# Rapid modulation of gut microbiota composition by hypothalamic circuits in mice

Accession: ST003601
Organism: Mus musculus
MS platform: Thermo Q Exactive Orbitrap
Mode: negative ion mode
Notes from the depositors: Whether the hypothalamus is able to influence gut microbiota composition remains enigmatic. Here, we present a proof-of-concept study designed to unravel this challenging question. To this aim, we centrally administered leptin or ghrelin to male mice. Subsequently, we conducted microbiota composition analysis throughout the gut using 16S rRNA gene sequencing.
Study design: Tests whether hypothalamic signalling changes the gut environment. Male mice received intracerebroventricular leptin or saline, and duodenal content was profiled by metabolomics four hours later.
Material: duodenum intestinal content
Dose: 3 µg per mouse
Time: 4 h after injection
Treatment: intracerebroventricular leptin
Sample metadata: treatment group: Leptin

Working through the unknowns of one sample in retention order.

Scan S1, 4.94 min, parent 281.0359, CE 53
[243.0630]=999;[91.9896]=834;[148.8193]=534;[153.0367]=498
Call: Tentative composition C9H12ClN2O6-. The selected precursor is its M+2 isotope peak.

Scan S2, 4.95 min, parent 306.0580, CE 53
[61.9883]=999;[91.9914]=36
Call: Formula candidates: C15H10F2NO4- (score 0.20, explains 78%).

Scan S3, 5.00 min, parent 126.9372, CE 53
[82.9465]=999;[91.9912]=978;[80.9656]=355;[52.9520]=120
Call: Likely inorganic or metal-containing ion.

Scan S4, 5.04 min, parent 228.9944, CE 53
[68.9958]=999 "CF3-";[112.9871]=295;[182.9898]=81 "C3HF6O2- (loss of CH2O2)"
Call: Tentative composition C4H3F6O4-.

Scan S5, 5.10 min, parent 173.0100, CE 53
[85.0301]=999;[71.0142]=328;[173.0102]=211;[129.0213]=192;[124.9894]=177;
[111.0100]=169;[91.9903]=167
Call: Precursor loses CO2 to 129.0213. By mass alone: 85.0301 C4H5O2-, 71.0142 C3H3O2-.

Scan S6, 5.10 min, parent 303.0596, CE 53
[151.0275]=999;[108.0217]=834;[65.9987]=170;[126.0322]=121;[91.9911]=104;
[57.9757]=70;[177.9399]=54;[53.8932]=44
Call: The ion at 151.0275 would be the monomer if this is a proton-bound dimer. Formula candidates: C7H16N2O9P- (score 0.51, explains 81%). If C7H16N2O9P-: fragment formulas: 151.0275 C3H8N2O3P-, 126.0322 C2H9NO3P-, 65.9987 C3NO-.

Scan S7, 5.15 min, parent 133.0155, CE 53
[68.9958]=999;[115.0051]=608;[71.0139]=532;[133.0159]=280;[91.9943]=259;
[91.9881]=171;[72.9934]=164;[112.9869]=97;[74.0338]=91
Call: Tentative composition C5HN4O-. A better scan would help confirm this. Much of the strong signal is not assigned to this ion.

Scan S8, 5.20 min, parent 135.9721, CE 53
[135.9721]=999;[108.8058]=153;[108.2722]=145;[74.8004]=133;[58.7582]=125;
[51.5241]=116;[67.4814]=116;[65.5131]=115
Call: Likely inorganic or metal-containing ion. A better scan would help confirm this.

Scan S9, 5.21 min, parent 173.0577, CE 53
[85.0302]=999 "C4H5O2- (loss of C2H4N2O2)";[58.0298]=408 "C2H4NO-";[155.0480]=259;[129.0211]=182;[71.0139]=142 "C3H3O2-";
[96.9943]=122;[91.9891]=112;[88.9512]=110;[86.8693]=109
Call: Tentative composition C6H9N2O4-. The spectrum may be mixed.

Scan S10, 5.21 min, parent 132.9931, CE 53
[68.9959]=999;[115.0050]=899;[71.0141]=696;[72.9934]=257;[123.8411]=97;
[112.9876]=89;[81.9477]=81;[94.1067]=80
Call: By mass alone: 71.0141 C3H3O2-. The spectrum may be mixed.

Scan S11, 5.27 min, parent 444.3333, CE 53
[91.9914]=999;[255.2335]=434 "C16H31O2-";[157.1193]=214;[124.1588]=213
Call: Tentative composition C24H46NO6-.

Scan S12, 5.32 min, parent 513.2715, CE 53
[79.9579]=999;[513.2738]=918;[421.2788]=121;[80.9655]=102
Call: Likely formula C26H43NO7S ([M-H]-, ion C26H42NO7S-). Class: Steroids and steroid derivatives. The selected precursor is its M+1 isotope peak.

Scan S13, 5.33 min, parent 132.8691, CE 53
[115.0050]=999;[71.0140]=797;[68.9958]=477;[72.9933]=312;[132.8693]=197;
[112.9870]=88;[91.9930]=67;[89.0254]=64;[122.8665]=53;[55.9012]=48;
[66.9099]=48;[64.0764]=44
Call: No annotation. The spectrum may be mixed.

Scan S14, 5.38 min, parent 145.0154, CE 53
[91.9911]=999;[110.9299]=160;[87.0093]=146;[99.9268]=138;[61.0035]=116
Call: Likely inorganic or metal-containing ion. A better scan would help confirm this.

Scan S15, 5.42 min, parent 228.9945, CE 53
[68.9959]=999 "CF3-";[112.9871]=302;[182.9896]=92 "C3HF6O2- (loss of CH2O2)"
Call: Tentative composition C4H3F6O4-.
